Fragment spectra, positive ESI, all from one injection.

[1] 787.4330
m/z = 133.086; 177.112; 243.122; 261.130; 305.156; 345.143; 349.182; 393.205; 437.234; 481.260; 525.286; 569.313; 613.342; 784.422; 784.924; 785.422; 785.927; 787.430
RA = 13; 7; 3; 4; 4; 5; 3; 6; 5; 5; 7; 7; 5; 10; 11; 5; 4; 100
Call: Small ions: 133.086 C6H13O3+. Possible markers: 133.086 (polyethylene glycol unit). Formula: undetermined. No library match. Observed at 311 s.

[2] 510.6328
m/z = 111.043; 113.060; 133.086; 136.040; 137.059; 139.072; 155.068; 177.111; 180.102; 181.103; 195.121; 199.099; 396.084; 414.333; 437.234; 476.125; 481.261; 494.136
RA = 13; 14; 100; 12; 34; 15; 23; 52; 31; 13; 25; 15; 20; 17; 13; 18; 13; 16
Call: Small ions: 133.086 C6H13O3+, 113.060 C6H9O2+. Possible markers: 133.086 (polyethylene glycol unit). Formula: undetermined. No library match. Observed at 312 s.

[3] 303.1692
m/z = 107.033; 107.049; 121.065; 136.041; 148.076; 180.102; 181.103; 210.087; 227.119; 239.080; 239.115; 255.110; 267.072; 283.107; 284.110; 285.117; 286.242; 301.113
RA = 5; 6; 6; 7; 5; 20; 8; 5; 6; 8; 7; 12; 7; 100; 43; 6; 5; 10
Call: Tentative composition C17H23N2O3+. Much of the strong signal is not assigned to this ion. Observed at 312 s.

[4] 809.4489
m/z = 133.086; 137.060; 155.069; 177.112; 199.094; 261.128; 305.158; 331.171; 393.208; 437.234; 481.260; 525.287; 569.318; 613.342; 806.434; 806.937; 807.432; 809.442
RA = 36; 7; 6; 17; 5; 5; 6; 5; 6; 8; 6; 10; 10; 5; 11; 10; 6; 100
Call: Small ions: 137.060 C8H9O2+, 133.086 C6H13O3+. Possible markers: 133.086 (polyethylene glycol unit). Formula: undetermined. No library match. Observed at 315 s.

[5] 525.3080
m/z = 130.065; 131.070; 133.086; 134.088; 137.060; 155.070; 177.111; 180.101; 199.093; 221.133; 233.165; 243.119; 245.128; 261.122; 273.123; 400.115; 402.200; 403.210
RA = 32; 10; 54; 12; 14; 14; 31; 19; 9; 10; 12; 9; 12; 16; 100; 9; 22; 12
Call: Small ions: 130.065 C9H8N+. Possible markers: 130.065 (indole methylene). Formula: undetermined. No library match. Observed at 315 s.

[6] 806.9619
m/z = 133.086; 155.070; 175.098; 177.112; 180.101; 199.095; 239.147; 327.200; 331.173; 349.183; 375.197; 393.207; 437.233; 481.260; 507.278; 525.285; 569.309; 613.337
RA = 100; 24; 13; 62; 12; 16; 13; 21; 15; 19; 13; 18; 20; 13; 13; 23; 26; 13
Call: Small ions: 155.070 C8H11O3+. Formula: undetermined. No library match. Observed at 316 s.

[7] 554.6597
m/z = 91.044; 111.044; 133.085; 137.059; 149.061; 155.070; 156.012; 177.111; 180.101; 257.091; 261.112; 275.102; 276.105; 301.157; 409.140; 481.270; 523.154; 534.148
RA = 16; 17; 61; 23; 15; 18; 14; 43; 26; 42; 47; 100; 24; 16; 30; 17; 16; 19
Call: Small ions: 155.070 C8H11O3+. Formula: undetermined. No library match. Observed at 320 s.

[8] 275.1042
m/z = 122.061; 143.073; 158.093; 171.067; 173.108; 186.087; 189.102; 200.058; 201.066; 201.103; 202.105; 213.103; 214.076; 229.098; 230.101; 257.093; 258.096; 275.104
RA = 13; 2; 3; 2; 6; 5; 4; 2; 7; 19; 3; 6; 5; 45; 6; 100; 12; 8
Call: Precursor loses H2O to 257.093, CH2O2 to 229.098, C2H2O3 to 201.103. Small ions: 122.061 C7H8NO+. Formula: undetermined. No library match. Observed at 321 s.

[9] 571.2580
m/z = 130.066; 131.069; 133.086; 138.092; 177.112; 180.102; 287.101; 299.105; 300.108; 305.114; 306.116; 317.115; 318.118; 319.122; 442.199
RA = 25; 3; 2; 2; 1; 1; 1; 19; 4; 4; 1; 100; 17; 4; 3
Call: C32H35N4O6+; most likely C32H34N4O6 as [M+H]+. No structure assigned. (p = 0.81). Observed at 323 s.
Annotated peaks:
317.115: C21H17O3+
299.105: C21H15O2+

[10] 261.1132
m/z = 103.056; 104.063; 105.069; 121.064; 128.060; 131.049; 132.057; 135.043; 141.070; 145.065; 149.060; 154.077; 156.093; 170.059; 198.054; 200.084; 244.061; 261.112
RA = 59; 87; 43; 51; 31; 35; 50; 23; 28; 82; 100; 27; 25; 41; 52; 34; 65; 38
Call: Ion formula C15H17O4+; adduct and structure open. This scan alone may not settle the call. Observed at 323 s.

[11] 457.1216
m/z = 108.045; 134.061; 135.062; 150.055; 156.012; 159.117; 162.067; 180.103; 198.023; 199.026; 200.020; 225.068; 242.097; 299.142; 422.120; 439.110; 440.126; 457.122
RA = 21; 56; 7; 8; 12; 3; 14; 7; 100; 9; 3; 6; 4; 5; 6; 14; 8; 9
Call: Precursor loses H2O to 439.110. Small ions: 108.045 C6H6NO+. Tentative formulas, best first: C20H23F2N2O6S+, score 0.19. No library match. Observed at 326 s.

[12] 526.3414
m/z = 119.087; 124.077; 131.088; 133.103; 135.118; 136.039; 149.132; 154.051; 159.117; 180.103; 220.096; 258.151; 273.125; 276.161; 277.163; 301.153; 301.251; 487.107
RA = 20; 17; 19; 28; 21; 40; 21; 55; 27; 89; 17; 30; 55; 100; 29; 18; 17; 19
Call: Small ions: 159.117 C12H15+, 149.132 C11H17+. Formula: undetermined. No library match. Observed at 327 s.

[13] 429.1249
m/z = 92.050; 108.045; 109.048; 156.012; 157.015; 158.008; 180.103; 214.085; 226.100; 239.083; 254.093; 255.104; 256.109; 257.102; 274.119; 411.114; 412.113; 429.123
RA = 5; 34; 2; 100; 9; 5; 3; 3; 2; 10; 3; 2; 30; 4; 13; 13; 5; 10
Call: Precursor loses H2O to 411.114. Small ions: 108.045 C6H6NO+. Formula: undetermined. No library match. Observed at 329 s.

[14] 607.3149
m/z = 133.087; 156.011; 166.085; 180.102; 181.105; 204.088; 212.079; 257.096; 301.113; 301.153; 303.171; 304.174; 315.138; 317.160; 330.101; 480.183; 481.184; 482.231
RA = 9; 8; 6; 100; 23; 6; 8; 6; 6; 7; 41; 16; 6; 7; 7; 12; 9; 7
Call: Tentative composition C33H43N4O7+. This scan alone may not settle the call. Observed at 330 s.

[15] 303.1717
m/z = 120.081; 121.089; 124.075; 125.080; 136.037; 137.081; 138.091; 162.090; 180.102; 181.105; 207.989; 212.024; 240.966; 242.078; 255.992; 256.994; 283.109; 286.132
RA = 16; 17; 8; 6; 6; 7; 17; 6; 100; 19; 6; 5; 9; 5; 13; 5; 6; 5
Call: C17H23N2O3+; most likely C17H22N2O3 as [M+H]+. No structure assigned. This scan alone may not settle the call. (p = 0.75). Observed at 330 s.
Annotated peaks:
180.102: C10H14NO2+
162.090: C10H12NO+
138.091: C8H12NO+
124.075: C7H10NO+
121.089: C8H11N+•
120.081: C8H10N+

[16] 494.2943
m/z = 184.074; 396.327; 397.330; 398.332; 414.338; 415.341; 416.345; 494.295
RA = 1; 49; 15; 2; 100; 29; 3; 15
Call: Tentative composition C27H44NO5S+. This scan alone may not settle the call. Observed at 331 s.

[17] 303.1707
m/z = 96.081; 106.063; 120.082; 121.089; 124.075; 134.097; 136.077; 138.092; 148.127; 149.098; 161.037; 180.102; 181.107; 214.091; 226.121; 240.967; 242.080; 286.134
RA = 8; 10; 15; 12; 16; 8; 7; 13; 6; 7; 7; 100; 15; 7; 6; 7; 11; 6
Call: C17H23N2O3+; most likely C17H22N2O3 as [M+H]+. No structure assigned. This scan alone may not settle the call. (p = 0.79). Observed at 332 s.
Annotated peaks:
226.121: C15H16NO+ (C2H7NO2 lost)
180.102: C10H14NO2+
124.075: C7H10NO+
121.089: C8H11N+•
96.081: C6H10N+

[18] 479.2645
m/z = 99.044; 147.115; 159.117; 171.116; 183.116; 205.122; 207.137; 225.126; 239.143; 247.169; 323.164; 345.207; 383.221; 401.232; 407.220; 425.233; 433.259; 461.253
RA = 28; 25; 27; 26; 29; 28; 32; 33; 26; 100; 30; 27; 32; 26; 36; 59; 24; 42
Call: C26H39O8+; most likely C26H38O8 as [M+H]+. No structure assigned. (p = 0.82). Observed at 332 s.
Annotated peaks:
461.253: C26H37O7+ (H2O lost)
433.259: C25H37O6+ (CH2O2 lost)
425.233: C26H33O5+ (3 H2O lost)
407.220: C26H31O4+ (H8O4 lost)
401.232: C24H33O5+ (C2H6O3 lost)
383.221: C24H31O4+ (C2H8O4 lost)
345.207: C21H29O4+
247.169: C16H23O2+
239.143: C17H19O+
225.126: C16H17O+
207.137: C13H19O2+
205.122: C13H17O2+
183.116: C14H15+
171.116: C13H15+
159.117: C12H15+
147.115: C11H15+
99.044: C5H7O2+
Candidates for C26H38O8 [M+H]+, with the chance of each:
C=C1CC2C(C)(CCC(=O)O)C(C(C)(C)O)CCC2(C)C2C(=O)OC(C)(C(=O)OC)C(=O)C12C 0.19
C=C1CC2C(C)(CCC(=O)O)C(C(C)(C)O)CCC2(C)C2(C(=O)OC)C(=O)C(C)(O)C(=O)C12C 0.04
something else 0.77

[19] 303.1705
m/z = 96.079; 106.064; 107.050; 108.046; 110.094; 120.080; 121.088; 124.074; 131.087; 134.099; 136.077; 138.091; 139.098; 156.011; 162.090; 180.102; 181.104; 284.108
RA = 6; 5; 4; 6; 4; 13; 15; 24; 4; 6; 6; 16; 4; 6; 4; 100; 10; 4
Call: Tentative composition C17H23N2O3+. (p = 0.53). Observed at 335 s.
Annotated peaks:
180.102: C10H14NO2+
138.091: C8H12NO+
124.074: C7H10NO+
121.088: C8H11N+•
120.080: C8H10N+
106.064: C7H8N+

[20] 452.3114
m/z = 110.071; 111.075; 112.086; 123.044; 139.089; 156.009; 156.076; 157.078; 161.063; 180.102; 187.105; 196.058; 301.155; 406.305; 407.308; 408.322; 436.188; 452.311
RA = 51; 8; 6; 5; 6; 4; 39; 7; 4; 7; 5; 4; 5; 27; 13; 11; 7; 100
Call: Tentative composition C24H42N3O5+. (p = 0.59). Observed at 339 s.
Annotated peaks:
452.311: precursor
408.322: C23H42N3O3+ (CO2 lost)
406.305: C23H40N3O3+ (CH2O2 lost)
180.102: C10H14NO2+
156.076: C6H10N3O2+
123.044: C7H7O2+
112.086: C5H10N3+
110.071: C5H8N3+
Candidates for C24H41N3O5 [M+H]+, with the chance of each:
O=C(O)CCCCCCCCCCCCCCCCC(=O)NC(Cc1cnc[nH]1)C(=O)O (in silico) 0.11
something else 0.89

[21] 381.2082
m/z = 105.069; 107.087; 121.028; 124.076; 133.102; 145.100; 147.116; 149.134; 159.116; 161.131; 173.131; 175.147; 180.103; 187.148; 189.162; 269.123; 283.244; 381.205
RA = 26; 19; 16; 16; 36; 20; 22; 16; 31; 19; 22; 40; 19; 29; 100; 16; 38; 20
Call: Small ions: 159.116 C12H15+, 147.116 C11H15+, 145.100 C11H13+, 133.102 C10H13+, 105.069 C8H9+. Formula: undetermined. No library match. Observed at 341 s.

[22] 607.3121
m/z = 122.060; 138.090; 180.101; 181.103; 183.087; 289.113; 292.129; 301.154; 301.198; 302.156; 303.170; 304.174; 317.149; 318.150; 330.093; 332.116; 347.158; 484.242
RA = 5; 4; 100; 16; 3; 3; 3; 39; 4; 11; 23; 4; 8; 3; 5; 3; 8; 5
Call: C33H43N4O7+; most likely C33H42N4O7 as [M+H]+. No structure assigned. Class: Tetrapyrroles and derivatives. (p = 0.83). Observed at 342 s.
Annotated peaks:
484.242: C26H34N3O6+
347.158: C18H23N2O5+
317.149: C17H21N2O4+
303.170: C17H23N2O3+
301.154: C17H21N2O3+
180.101: C10H14NO2+
122.060: C7H8NO+

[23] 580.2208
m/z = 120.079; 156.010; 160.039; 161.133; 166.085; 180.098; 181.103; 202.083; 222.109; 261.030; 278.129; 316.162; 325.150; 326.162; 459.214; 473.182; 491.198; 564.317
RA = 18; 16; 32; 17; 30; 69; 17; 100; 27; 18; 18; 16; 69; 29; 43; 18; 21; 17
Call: Small ions: 161.133 C12H17+, 120.079 C8H10N+. Possible markers: 120.079 (phenylalanine immonium). Formula: undetermined. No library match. Observed at 344 s.

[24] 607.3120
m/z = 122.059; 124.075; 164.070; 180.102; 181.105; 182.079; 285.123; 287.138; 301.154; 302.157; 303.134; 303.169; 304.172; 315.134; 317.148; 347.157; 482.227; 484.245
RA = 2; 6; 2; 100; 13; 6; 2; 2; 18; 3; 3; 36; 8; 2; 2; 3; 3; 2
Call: C33H43N4O7+; most likely C33H42N4O7 as [M+H]+. No structure assigned. Class: Tetrapyrroles and derivatives. (p = 0.89). Observed at 346 s.
Annotated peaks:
303.169: C17H23N2O3+
301.154: C17H21N2O3+
182.079: C9H12NO3+
180.102: C10H14NO2+
124.075: C7H10NO+

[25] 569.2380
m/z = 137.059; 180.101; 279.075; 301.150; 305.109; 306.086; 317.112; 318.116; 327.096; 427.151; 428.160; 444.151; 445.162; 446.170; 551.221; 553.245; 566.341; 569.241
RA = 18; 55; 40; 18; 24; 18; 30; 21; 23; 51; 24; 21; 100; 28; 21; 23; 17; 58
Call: Formula: undetermined. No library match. Observed at 347 s.

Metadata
Organisms in the study include: Homo sapiens, Rattus norvegicus
MS platform: maXis
Preparation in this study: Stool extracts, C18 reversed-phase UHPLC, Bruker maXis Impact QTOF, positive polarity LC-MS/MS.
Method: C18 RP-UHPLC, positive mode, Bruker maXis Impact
Material: stool
Data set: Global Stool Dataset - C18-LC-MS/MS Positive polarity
Keywords: Stool
Repository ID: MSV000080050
